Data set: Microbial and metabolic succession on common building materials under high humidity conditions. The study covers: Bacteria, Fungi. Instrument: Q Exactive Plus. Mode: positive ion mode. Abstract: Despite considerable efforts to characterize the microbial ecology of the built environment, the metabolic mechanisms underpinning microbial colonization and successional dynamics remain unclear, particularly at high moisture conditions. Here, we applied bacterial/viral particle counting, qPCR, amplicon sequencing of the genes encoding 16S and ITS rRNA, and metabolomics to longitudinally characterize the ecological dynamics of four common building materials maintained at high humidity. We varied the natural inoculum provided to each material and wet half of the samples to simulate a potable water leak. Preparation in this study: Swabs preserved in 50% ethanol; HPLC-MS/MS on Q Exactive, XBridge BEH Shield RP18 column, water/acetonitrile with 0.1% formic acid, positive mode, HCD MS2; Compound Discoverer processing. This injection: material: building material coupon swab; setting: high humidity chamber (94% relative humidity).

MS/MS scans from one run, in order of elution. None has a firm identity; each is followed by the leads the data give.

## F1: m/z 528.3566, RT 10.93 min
336.1681[999];
404.2319[939] [C25H30N3O2+ (C9H16 lost)];
348.1685[641] [C21H22N3O2+ (C13H24 lost)];
403.2236[534] [C25H29N3O2+•];
332.2350[363];
391.2252[353] [C24H29N3O2+•];
335.1604[295];
268.1084[202] [C15H14N3O2+];
334.1529[198] [C20H20N3O2+ (C14H26 lost)];
323.1625[193] [C19H21N3O2+•];
392.2314[191] [C24H30N3O2+ (C10H16 lost)];
405.2375[108];
459.2878[107] [C29H37N3O2+•];
89.0600[101];
324.1688[98] [C19H22N3O2+];
444.2624[94] [C28H34N3O2+ (C6H12 lost)];
322.1526[93];
416.2328[90] [C26H30N3O2+ (C8H16 lost)];
320.1378[90] [C19H18N3O2+];
276.1728[79];
472.2930[78] [C30H38N3O2+ (C4H8 lost)];
388.1997[74] [C24H26N3O2+ (C10H20 lost)];
264.1730[72] [C19H22N+];
349.1727[65];
69.0704[64] [C5H9+];
337.1717[63];
302.1945[50];
304.3586[48]
Which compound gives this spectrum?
Ion formula C34H46N3O2+; adduct and structure open. Class: Prenol lipids.

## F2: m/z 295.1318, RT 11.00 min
295.1320[999] [C19H19O3+ precursor];
157.0491[647];
95.0494[253] [C6H7O+];
67.0548[151] [C5H7+];
253.0848[139] [C16H13O3+ (C3H6 lost)];
115.0387[125] [C5H7O3+ (C14H12 lost)];
197.0957[121] [C14H13O+ (C5H6O2 lost)];
225.0896[89] [C15H13O2+ (C4H6O lost)];
158.0525[87];
129.0183[75];
169.1008[35] [C13H13+ (C6H6O3 lost)];
179.0847[35] [C14H11+ (C5H8O3 lost)];
227.0692[34] [C14H11O3+ (C5H8 lost)];
210.1035[34];
251.1049[30];
133.0496[30];
239.0691[29] [C15H11O3+ (C4H8 lost)];
221.1323[29] [C17H17+ (C2H2O3 lost)];
235.0752[27] [C16H11O2+ (C3H8O lost)];
155.0853[27] [C12H11+ (C7H8O3 lost)];
237.0551[27] [C15H9O3+ (C4H10 lost)];
182.0726[26];
267.1372[25];
91.0545[23];
208.9688[21];
65.0392[21];
80.0749[20];
159.9988[18]
Best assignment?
Best ion formula, uncertain: C19H19O3+. This ion alone may not settle the call.

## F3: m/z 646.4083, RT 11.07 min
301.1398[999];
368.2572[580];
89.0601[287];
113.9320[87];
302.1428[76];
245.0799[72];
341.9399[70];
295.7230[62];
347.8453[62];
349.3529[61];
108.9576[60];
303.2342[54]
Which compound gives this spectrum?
Best ion formula, uncertain: C40H56NO6+. This ion alone may not settle the call. Some main peaks are unassigned, so the spectrum may be mixed.

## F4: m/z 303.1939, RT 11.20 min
177.0905[999] [C11H13O2+ (C8H14O lost)];
286.2188[842];
137.0593[686] [C8H9O2+ (C11H18O lost)];
229.1216[450] [C15H17O2+ (C4H10O lost)];
247.1324[449] [C15H19O3+ (C4H8 lost)];
163.0748[311] [C10H11O2+ (C9H16O lost)];
75.0266[238];
175.0746[140] [C11H11O2+ (C8H16O lost)];
187.0743[137] [C12H11O2+ (C7H16O lost)];
165.0544[135] [C9H9O3+ (C10H18 lost)];
246.1209[112];
161.0588[107] [C10H9O2+ (C9H18O lost)];
219.1377[96] [C14H19O2+ (C5H8O lost)];
93.0367[90];
191.0705[83] [C11H11O3+ (C8H16 lost)];
242.2294[80];
111.1168[79] [C8H15+ (C11H12O3 lost)];
178.0941[76];
69.0703[76] [C5H9+];
191.1060[73] [C12H15O2+ (C7H12O lost)];
260.2403[68];
201.1270[66] [C14H17O+ (C5H10O2 lost)];
57.0705[65] [C4H9+];
275.2000[59] [C18H27O2+ (CO lost)];
151.0752[55] [C9H11O2+ (C10H16O lost)];
151.0388[53] [C8H7O3+ (C11H20 lost)];
230.1259[50];
214.0991[48]
Annotation?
Tentatively CCCC=CC=Cc1c(O)cc(CCC(C)C)c(O)c1C=O or a related isomer (C19H26O3, [M+H]+).
Chance of each structure for C19H26O3 [M+H]+: 41% CCCC=CC=Cc1c(O)cc(CCC(C)C)c(O)c1C=O | 59% not listed

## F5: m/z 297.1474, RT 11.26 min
241.0851[999] [C15H13O3+ (C4H8 lost)];
297.1473[683] [C19H21O3+ precursor];
57.0705[421] [C4H9+];
257.2474[369];
255.1011[313] [C16H15O3+ (C3H6 lost)];
95.0858[309] [C7H11+];
71.0860[258] [C5H11+];
81.0702[239] [C6H9+];
103.0755[180] [C5H11O2+ (C14H10O lost)];
89.0599[154];
67.0546[129] [C5H7+];
242.0888[121];
109.1012[65] [C8H13+ (C11H8O3 lost)];
85.1017[64] [C6H13+];
83.0857[63] [C6H11+];
97.1014[63] [C7H13+];
69.0704[56] [C5H9+];
117.0911[55] [C6H13O2+ (C13H8O lost)];
149.0234[50] [C8H5O3+ (C11H16 lost)];
97.0648[42] [C6H9O+];
55.0549[41] [C4H7+];
123.1174[33];
240.8683[33];
181.0399[32];
187.0362[30];
53.0292[26]
Annotation?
Ion C19H21O3+, likely [M+H]+ of C19H20O3; structure open.

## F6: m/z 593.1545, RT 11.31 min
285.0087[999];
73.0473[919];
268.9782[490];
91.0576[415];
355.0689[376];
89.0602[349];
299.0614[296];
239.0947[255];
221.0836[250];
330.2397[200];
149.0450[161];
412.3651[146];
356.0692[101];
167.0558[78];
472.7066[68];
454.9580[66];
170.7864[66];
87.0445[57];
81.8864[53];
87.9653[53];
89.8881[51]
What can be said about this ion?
Likely siloxane background ion.

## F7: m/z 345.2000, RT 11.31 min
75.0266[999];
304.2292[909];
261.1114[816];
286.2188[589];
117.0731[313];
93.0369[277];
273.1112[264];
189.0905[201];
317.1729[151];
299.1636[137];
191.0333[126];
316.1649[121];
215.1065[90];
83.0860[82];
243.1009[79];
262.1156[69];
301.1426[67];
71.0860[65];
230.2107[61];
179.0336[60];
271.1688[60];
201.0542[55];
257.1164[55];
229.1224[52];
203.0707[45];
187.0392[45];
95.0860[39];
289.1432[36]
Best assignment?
Small ions: 83.0860 C6H11+, 71.0860 C5H11+.

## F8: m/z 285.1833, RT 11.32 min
229.1216[999] [C15H17O2+ (C4H8 lost)];
173.0590[253] [C11H9O2+ (C8H16 lost)];
285.1838[141] [C19H25O2+ precursor];
230.1257[101];
161.0591[36];
69.0704[34];
187.0744[18];
211.1120[17];
118.9967[17];
125.9515[16];
75.0266[16];
203.0463[16];
203.0247[14];
139.0216[13]
Annotation?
Ion C19H25O2+, likely [M+H]+ of C19H24O2; structure open.
Chance of each structure for C19H24O2 [M+H]+: 13% 3-[4-hydroxy-3,5-bis(3-methylbut-2-enyl)phenyl]prop-2-enal, CC(C)=CCc1cc(C=CC=O)cc(CC=C(C)C)c1O | 87% not listed

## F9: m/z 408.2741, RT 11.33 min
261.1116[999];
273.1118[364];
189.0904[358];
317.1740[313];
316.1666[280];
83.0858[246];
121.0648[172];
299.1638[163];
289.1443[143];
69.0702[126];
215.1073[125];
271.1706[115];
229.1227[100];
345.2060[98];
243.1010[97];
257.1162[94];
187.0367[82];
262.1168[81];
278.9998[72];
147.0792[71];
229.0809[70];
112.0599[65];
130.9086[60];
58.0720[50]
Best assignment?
Small ions: 121.0648 C8H9O+, 83.0858 C6H11+, 69.0702 C5H9+.

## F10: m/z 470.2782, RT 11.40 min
401.2090[999] [C25H27N3O2+•];
346.1516[473];
334.1528[330];
402.2133[278];
333.1456[251] [C20H19N3O2+•];
386.1864[202] [C24H24N3O2+ (C6H12 lost)];
332.1381[192] [C20H18N3O2+ (C10H18 lost)];
345.1468[107] [C21H19N3O2+•];
358.1537[59] [C22H20N3O2+ (C8H16 lost)];
347.1562[51];
403.9926[46];
162.8953[41];
93.9116[41];
59.9938[34]
What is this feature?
Best ion formula, uncertain: C30H36N3O2+.

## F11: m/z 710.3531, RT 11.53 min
412.1983[999] [C24H27N3NaO2+];
379.2827[462];
353.2660[421];
321.1455[240];
380.2832[85];
618.8074[65];
186.8459[57];
469.7612[50];
196.1242[46];
74.9420[41]
Best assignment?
Ion C43H49N3NaO5+, likely [M+Na]+ of C43H49N3O5; structure open. This ion alone may not settle the call.

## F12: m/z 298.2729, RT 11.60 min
243.1007[999];
57.0705[450] [C4H9+];
71.0860[438] [C5H11+];
257.2457[387];
95.0855[352] [C7H11+];
271.1679[327];
81.0704[277] [C6H9+];
89.0601[230];
69.0704[207] [C5H9+];
173.0964[207];
241.0860[187];
85.1016[167] [C6H13+];
103.0755[153] [C5H11O2+ (C13H25N lost)];
83.0859[104] [C6H11+];
242.0900[94];
67.0547[92] [C5H7+];
201.0914[89];
215.1059[78];
109.1015[77] [C8H13+ (C10H23NO2 lost)];
97.1015[60] [C7H13+];
90.0191[53];
55.0549[52] [C4H7+];
159.1384[49] [C9H19O2+ (C9H17N lost)];
229.1238[46];
92.1301[42];
140.8429[40]
What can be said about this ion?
Ion formula C18H36NO2+; adduct and structure open.

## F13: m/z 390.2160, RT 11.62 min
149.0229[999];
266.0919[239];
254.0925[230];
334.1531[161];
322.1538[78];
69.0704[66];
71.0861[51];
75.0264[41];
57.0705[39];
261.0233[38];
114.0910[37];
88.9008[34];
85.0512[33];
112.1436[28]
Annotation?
Ion C24H28N3O2+, likely [M+H]+ of C24H27N3O2; structure open.

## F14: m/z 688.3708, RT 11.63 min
322.1525[999] [C16H22N2O5+•];
254.0917[709] [C14H12N3O2+];
281.1530[519] [C19H21O2+];
266.0917[517] [C15H12N3O2+];
225.0904[389] [C15H13O2+];
397.1905[370] [C26H25N2O2+];
334.1529[332];
321.1461[293] [C19H19N3O2+•];
243.1010[248] [C15H15O3+];
69.0704[194] [C5H9+];
414.2161[193] [C26H28N3O2+];
253.1339[157] [C16H17N2O+];
304.1699[153] [C21H22NO+];
134.0961[126] [C9H12N+];
277.0847[121] [C18H13O3+];
119.0491[90] [C8H7O+];
333.1470[89];
151.0387[82] [C8H7O3+];
173.0595[81] [C11H9O2+];
320.1393[80] [C19H18N3O2+];
346.1546[80] [C21H20N3O2+];
253.0851[74] [C16H13O3+];
198.1282[72] [C14H16N+];
332.1380[71] [C20H18N3O2+];
213.0910[71] [C14H13O2+];
292.1065[69] [C17H14N3O2+];
358.1514[69];
267.1004[68] [C17H15O3+]
Identity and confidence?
Tentatively C=CC(C)(C)c1[nH]c2cc(CC=C(C)C)ccc2c1C=C1NC(=O)C2(CC(C=Cc3c(O)cc(CC=C(C)C)c(O)c3C=O)C=CC2C)NC1=O or a related isomer (C43H49N3O5, [M+H]+). Class: Prenol lipids.
Chance of each structure for C43H49N3O5 [M+H]+: 21% C=CC(C)(C)c1[nH]c2cc(CC=C(C)C)ccc2c1C=C1NC(=O)C2(CC(C=Cc3c(O)cc(CC=C(C)C)c(O)c3C=O)C=CC2C)NC1=O | 16% Cryptoechinuline B, C=CC(C)(C)c1[nH]c2cc(CC=C(C)C)ccc2c1C=C1NC(=O)C2(CC(C)C=CC2C=Cc2c(O)cc(CC=C(C)C)c(O)c2C=O)NC1=O | 63% not listed

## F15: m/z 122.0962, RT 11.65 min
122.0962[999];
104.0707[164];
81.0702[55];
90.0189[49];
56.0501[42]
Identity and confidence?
Best ion formula, uncertain: C8H12N+.
